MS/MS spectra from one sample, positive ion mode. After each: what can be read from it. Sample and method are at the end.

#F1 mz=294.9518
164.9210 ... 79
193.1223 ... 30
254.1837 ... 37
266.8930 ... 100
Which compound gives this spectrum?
Reads as inorganic or metal-containing ion. Confidence 0.65. The spectrum may be mixed. Elutes at 4.5 min. CE 25.

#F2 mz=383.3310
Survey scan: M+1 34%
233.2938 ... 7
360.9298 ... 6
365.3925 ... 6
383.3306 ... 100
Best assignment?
Ion formula probably C27H43O+. A better scan would help confirm this. Elutes at 4.5 min. CE 25.

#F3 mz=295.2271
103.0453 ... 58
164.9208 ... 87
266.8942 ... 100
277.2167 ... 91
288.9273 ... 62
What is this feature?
Ion formula probably C18H31O3+. Some main peaks are unassigned, so the spectrum may be mixed. The spectrum may be mixed. Elutes at 4.5 min. CE 25.

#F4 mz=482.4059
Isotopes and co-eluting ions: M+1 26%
89.0604 ... 88
133.0861 ... 100
283.1763 ... 40 (C12H27O7+)
445.9074 ... 32
What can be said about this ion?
C25H56NO7+; most likely C25H52O7 as [M+NH4]+. No structure assigned. A better scan would help confirm this. Confidence 0.92. Elutes at 4.5 min. CE 25.
Ranked candidates for C25H52O7 [M+NH4]+: CCCCCCCCCCCCCOCCOCCOCCOCCOCCOCCO 0.30 | CCCCCCCCCCCC(C)OCCOCCOCCOCCOCCOCCO (in silico) 0.04 | CC(C)CCCCCCCCCCOCCOCCOCCOCCOCCOCCO 0.03 | not listed 0.63

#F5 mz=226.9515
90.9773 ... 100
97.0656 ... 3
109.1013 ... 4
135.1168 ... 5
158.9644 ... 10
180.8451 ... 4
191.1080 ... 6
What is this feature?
Likely salt cluster ion: C3HO4F3Na3+. Confidence 0.97. Elutes at 4.5 min. CE 25.

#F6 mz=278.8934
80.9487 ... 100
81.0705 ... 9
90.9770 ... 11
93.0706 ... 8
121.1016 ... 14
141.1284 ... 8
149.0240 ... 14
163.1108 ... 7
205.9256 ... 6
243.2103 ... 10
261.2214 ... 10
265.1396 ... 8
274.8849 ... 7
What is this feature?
Reads as inorganic or metal-containing ion. A better scan would help confirm this. Confidence 0.78. The spectrum may be mixed. Elutes at 4.5 min. CE 25.

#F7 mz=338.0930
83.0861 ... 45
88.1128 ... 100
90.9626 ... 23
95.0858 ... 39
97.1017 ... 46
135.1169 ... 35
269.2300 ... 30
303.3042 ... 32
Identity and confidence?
Candidate ion formulas, none certain: C16H15F3N3S+, score 0.91. The first would be C16H14F3N3S as [M+H]+. If C16H15F3N3S+: fragments: 135.1169 C10H15+, 97.1017 C7H13+, 95.0858 C7H11+, 83.0861 C6H11+. The spectrum may be mixed. Elutes at 4.5 min. CE 25.

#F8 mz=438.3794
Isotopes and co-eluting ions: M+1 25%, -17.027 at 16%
89.0606 ... 64
103.0417 ... 32
109.9309 ... 33
133.0860 ... 100
239.1496 ... 46 (C10H23O6+)
341.1347 ... 28
Which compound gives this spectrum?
C23H52NO6+; most likely C23H48O6 as [M+NH4]+. No structure assigned. Likely class: Organooxygen compounds. Confidence 0.88. Elutes at 4.5 min. CE 25.
Ranked candidates for C23H48O6 [M+NH4]+: 2-[2-[2-[2-(2-tridecoxyethoxy)ethoxy]ethoxy]ethoxy]ethanol, CCCCCCCCCCCCCOCCOCCOCCOCCOCCO 0.15 | CCCCCCCCCCCC(C)OCCOCCOCCOCCOCCO (in silico) 0.05 | not listed 0.80

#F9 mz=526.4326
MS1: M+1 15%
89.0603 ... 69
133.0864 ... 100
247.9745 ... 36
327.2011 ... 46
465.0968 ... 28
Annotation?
Ion formula probably C27H60NO8+. A better scan would help confirm this. Confidence 0.73. Elutes at 4.5 min. CE 25.

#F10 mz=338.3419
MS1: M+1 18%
81.0706 ... 12 (C6H9+)
83.0861 ... 19 (C6H11+)
88.1127 ... 100 (C5H14N+)
95.0861 ... 13 (C7H11+)
97.1016 ... 17 (C7H13+)
109.1016 ... 12 (C8H13+)
111.1171 ... 12 (C8H15+)
114.0918 ... 15 (C6H12NO+)
123.1176 ... 12 (C9H15+)
135.1171 ... 11 (C10H15+)
303.3042 ... 26
321.3166 ... 13 (C22H41O+ (loss of NH3))
338.3420 ... 61 (C22H44NO+ precursor)
What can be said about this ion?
Probably FA 22:1 amide, C22H43NO, as [M+H]+. Confidence 0.83. Elutes at 4.5 min. CE 25.

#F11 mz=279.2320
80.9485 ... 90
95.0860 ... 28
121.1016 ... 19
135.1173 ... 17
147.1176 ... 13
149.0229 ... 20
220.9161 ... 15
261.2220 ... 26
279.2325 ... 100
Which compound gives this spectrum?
The ion is C18H31O2+. The spectrum may be mixed. Elutes at 4.5 min. CE 25.

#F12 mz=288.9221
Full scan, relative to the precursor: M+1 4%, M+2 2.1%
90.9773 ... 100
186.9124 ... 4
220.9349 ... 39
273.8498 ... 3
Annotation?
Reads as inorganic or metal-containing ion. Confidence 0.65. Elutes at 4.6 min. CE 25.

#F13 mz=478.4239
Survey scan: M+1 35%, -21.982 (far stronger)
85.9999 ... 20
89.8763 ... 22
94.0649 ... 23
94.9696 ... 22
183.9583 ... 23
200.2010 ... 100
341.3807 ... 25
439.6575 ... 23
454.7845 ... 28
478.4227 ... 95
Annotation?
Ion formula probably C28H57NNaO3+. Another ion of the same compound would help confirm this. Elutes at 4.6 min. CE 25.

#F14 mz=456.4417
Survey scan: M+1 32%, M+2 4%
200.2012 ... 51 (C12H26NO+)
218.2109 ... 2
283.2633 ... 41
456.4414 ... 100 (C28H58NO3+ precursor)
Best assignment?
Ion formula probably C28H58NO3+. A better scan would help confirm this. Confidence 0.83. Elutes at 4.6 min. CE 25.

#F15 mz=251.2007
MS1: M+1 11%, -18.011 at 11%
81.0705 ... 27 (C6H9+)
95.0860 ... 23 (C7H11+)
97.0652 ... 28 (C6H9O+)
107.0858 ... 19 (C8H11+)
113.0962 ... 16 (C7H13O+)
121.1011 ... 22 (C9H13+)
133.1012 ... 25 (C10H13+)
135.0808 ... 22 (C9H11O+)
135.1172 ... 17 (C10H15+)
215.1801 ... 36 (C16H23+ (loss of 2 H2O))
223.9766 ... 39
233.1898 ... 25
241.9876 ... 96
251.2012 ... 100 (C16H27O2+ precursor)
What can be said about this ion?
The ion is C16H27O2+. Confidence 0.91. Elutes at 4.6 min. CE 25.

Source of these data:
Organism or sample type: Homo sapiens
Mass spectrometer: Thermo Q Exactive Orbitrap
Genotype: STBD1 knockdown (shSTBD1)
Extract: methanol-chloroform lipid extraction
Method: positive ion mode
Strain: RCC4
Medium: DMEM with 10% fetal bovine serum
Material: renal cancer cells
Study: Targeted Lipidomic Profiling of STBD1 Knockdown in Clear Cell Renal Carcinoma Cells
Accession: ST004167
